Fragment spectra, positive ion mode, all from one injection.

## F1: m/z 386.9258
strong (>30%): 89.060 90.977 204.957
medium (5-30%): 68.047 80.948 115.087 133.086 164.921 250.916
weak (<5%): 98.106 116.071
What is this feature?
Small ions: 133.086 C6H13O3+, 115.087 C5H11N2O+, 89.060 C4H9O2+. Commonly read as 133.086 (polyethylene glycol unit), 89.060 (polyethylene glycol unit), though other structures fit. Formula: undetermined. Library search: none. tR 19.8 min.

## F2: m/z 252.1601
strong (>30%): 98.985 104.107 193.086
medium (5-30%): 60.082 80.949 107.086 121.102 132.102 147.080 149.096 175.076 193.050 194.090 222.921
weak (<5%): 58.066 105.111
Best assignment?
Neutral losses: C3H9N to 193.086. Small ions: 149.096 C10H13O+, 132.102 C6H14NO2+, 121.102 C9H13+, 104.107 C5H14NO+, 60.082 C3H10N+. Commonly read as 104.107 (choline), though other structures fit. Formula: undetermined. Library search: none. tR 19.8 min.

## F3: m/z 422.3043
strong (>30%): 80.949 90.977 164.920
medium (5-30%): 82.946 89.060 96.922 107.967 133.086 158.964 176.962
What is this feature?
Small ions: 133.086 C6H13O3+, 89.060 C4H9O2+. Commonly read as 89.060 (polyethylene glycol unit), though other structures fit. Formula: undetermined. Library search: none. tR 19.8 min.

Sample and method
Organism or sample type: Mus musculus
Mass spectrometer: Q Exactive Plus
Sample: strain: Neuro-2a; material: cells; treatment: acetamiprid
Title: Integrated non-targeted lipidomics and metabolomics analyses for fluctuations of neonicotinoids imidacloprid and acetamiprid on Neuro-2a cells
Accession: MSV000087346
